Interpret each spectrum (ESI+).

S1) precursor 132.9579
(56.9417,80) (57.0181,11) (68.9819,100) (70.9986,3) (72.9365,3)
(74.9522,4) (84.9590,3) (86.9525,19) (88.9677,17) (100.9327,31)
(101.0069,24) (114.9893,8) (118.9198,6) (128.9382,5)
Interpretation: Likely inorganic or metal-containing ion. Confidence 0.80. Observed at 0.6 min.

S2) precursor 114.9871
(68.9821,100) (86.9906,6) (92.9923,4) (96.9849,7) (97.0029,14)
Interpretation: Likely inorganic or metal-containing ion. Confidence 0.80. Observed at 0.6 min.

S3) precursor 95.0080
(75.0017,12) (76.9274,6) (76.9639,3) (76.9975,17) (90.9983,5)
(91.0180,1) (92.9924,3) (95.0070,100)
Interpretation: Neutral losses: H2O to 76.9975, HF to 75.0017. Observed at 0.6 min.

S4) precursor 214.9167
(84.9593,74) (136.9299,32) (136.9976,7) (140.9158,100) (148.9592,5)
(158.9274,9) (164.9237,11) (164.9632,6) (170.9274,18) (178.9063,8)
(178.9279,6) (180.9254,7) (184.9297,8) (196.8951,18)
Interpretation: Likely inorganic or metal-containing ion. Confidence 0.80. Observed at 0.7 min.

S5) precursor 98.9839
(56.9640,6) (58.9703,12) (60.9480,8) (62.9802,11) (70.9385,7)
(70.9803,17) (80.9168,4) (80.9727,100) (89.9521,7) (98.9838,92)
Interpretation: Likely inorganic or metal-containing ion. Confidence 0.80. Observed at 0.6 min.

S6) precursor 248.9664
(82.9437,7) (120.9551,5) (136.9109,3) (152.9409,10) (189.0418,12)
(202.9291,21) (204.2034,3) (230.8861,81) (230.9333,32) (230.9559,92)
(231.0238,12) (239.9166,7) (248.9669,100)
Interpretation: Likely inorganic or metal-containing ion. Confidence 0.80. Observed at 0.7 min.

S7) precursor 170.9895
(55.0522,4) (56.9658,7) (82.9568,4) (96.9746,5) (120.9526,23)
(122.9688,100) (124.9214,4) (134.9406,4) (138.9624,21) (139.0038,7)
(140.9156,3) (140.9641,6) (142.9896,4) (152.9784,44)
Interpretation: Likely inorganic or metal-containing ion. Confidence 0.80. Observed at 0.6 min.

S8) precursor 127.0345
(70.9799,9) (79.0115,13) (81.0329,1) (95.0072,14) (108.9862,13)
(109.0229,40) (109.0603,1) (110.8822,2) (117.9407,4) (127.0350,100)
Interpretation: Likely magnesium adduct ion: MgC3H7N2O2+. This scan alone may not settle the call. Confidence 0.51. Observed at 0.7 min.

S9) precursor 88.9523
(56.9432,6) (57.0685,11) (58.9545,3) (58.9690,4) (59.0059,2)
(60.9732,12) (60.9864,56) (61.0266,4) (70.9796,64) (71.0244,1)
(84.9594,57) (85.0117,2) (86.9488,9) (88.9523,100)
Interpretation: Likely inorganic or metal-containing ion. Confidence 0.80. Observed at 0.7 min.

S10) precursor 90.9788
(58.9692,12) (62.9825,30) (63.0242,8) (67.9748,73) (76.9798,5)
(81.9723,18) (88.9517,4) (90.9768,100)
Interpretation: Likely inorganic or metal-containing ion. Confidence 0.80. Observed at 1.0 min.

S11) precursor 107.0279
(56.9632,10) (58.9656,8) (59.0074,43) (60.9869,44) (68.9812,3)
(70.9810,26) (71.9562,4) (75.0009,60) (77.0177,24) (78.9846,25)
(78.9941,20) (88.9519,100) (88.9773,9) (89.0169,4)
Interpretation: Neutral losses: CH2O to 77.0177, CH4O to 75.0009, C2H6O to 60.9869. Observed at 0.7 min.

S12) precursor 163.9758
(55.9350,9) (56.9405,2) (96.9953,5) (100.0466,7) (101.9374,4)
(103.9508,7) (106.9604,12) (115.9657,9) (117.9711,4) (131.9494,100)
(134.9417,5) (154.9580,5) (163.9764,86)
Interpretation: Likely inorganic or metal-containing ion. Confidence 0.80. Observed at 0.7 min.

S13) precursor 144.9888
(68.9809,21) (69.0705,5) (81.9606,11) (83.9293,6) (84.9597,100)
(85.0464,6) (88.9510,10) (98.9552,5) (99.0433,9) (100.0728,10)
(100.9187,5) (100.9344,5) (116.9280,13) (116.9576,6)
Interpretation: Likely inorganic or metal-containing ion. This scan alone may not settle the call. Confidence 0.74. Observed at 0.7 min.

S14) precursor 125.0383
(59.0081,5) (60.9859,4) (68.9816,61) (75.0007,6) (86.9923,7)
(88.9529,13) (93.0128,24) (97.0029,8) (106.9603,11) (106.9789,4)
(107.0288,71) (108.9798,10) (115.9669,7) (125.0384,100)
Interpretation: Likely aluminium adduct ion: AlC2H10O4+. Confidence 0.56. Observed at 0.6 min.

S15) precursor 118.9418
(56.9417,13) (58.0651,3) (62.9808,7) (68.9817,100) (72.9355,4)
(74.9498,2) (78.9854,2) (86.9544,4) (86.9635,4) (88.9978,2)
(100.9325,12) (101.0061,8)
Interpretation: Likely inorganic or metal-containing ion. Confidence 0.80. Observed at 0.7 min.

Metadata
Species: Mus musculus
Mass spectrometer: 6545 Q-TOF LC/MS
Preparation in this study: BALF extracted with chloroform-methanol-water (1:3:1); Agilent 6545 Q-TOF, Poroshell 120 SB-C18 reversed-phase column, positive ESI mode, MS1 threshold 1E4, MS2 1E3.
This injection: latitude and longitude as deposited: 40.00 N, 83.02 W; material: bronchoalveolar lavage fluid; extract: chloroform-methanol-water (1:3:1); treatment: no ARDS, untreated; health: healthy
Title: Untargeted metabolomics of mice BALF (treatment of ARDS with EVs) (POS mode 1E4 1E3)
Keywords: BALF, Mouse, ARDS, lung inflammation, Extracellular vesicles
